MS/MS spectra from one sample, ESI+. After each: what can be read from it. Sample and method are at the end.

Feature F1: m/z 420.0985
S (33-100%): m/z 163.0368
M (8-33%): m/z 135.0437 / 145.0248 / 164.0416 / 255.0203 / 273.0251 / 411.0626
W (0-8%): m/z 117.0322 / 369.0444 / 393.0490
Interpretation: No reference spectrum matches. No formula scored well. RT 142 s.

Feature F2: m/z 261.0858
S (33-100%): m/z 170.0580 [C11H8NO+ (loss of C2H5NO3)]
M (8-33%): m/z 142.0633 [C10H8N+] / 149.0088 / 171.0611 / 188.0684 [C11H10NO2+ (loss of C2H3NO2)]
W (0-8%): m/z 112.9930 / 115.0539 [C9H7+] / 130.9998 / 145.0732 [C9H9N2+] / 160.0744
Interpretation: Tentatively O=C(O)C1Cc2c([nH]c3ccccc23)C(C(=O)O)N1 (C13H12N2O4, [M+H]+). Confidence 0.58. RT 94 s.
Chance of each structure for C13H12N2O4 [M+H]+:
- O=C(O)C1Cc2c([nH]c3ccccc23)C(C(=O)O)N1, p=58%
- other, p=42%

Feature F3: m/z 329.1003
S (33-100%): m/z 147.0425 [C9H7O2+]
M (8-33%): m/z 119.0463 [C8H7O+] / 151.0370 [C8H7O3+] / 169.0482 [C8H9O4+]
W (0-8%): m/z 91.0528 [C7H7+] / 137.0574 [C8H9O2+] / 148.0454 / 162.0642 / 297.0743 [C17H13O5+ (loss of CH4O)]
Interpretation: Ion formula probably C18H17O6+. Confidence 0.77. RT 180 s.

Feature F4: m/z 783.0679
S (33-100%): m/z 603.0039
M (8-33%): m/z 556.9982 / 604.0077 / 621.0150 / 622.0184
W (0-8%): m/z 559.0144 / 575.0094 / 605.0114 / 747.0472 [C34H19O20+ (loss of 2 H2O)] / 765.0585 [C34H21O21+ (loss of H2O)]
Interpretation: Likely Punicalin, O=C1OCC2OC(O)C(O)C(O)C2OC(=O)c2cc(O)c(O)c(O)c2-c2c(O)c(O)c3oc(=O)c4c(c(O)c(O)c5oc(=O)c2c3c54)-c2c1cc(O)c(O)c2O or a close isomer (C34H22O22, [M+H]+). Confidence 0.82. RT 28 s.
Chance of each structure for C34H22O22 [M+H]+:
- Punicalin, O=C1OCC2OC(O)C(O)C(O)C2OC(=O)c2cc(O)c(O)c(O)c2-c2c(O)c(O)c3oc(=O)c4c(c(O)c(O)c5oc(=O)c2c3c54)-c2c1cc(O)c(O)c2O, p=21%
- O=CC(O)C(O)C1OC(=O)c2cc(O)c(O)c(O)c2-c2c(O)c(O)c3oc(=O)c4c(c(O)c(O)c5oc(=O)c2c3c54)-c2c(cc(O)c(O)c2O)C(=O)OCC1O, p=6%
- O=C1OCC2OC(O)C(OC(=O)c3cc(O)c(O)c(O)c3-c3c(O)c(O)c4oc(=O)c5c(c(O)c(O)c6oc(=O)c3c4c65)-c3c1cc(O)c(O)c3O)C(O)C2O, p=5%
- other, p=68%

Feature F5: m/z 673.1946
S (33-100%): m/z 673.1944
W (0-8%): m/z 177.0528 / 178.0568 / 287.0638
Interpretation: Composition C29H37O18+; not identified further. This scan alone may not settle the call. RT 195 s.

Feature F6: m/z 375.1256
S (33-100%): m/z 177.0530 [C10H9O3+]
M (8-33%): m/z 117.0327 [C8H5O+] / 145.0257 / 178.0539 / 195.0612 [C8H12NaO4+] / 375.1261 [precursor]
W (0-8%): m/z 149.0577 / 199.0944 / 219.0132 [C7H7O8+]
Interpretation: Likely formula C14H24O10 ([M+Na]+, ion C14H24NaO10+). Confidence 0.78. RT 179 s.

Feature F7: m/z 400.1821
S (33-100%): m/z 238.1284 [C10H16N5O2+]
M (8-33%): m/z 152.0549 / 164.0558 / 239.1307
W (0-8%): m/z 153.0584 / 165.0562 / 220.1188 / 240.1306 / 400.1818 [precursor]
Interpretation: Ion formula probably C16H26N5O7+. Confidence 0.69. RT 129 s.

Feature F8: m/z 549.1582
S (33-100%): m/z 387.1046
M (8-33%): m/z 388.1069 / 549.1537 [precursor]
W (0-8%): m/z 185.0402 [C6H10NaO5+] / 389.1060 / 425.0822
Interpretation: Ion formula probably C24H30NaO13+. Confidence 0.72. RT 175 s.

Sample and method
Source given for the study: food metagenome
Mass spectrometer: maXis
Study design: A survey of commercially available and homemade beverages (beer, wine, spirits, coffee, tea, milk, juices, soda, kombucha) profiled by untargeted LC-MS/MS for a global foodomics reference. Samples are different beverage types without designed replicates or interventions.
Sample: method: C18 RP-UHPLC, positive mode, Bruker maXis Impact; material: the power of 7 juice blend; beverage category: fleshy fruit; extract: ethanol extraction
Dataset: GFOP beverage
Repository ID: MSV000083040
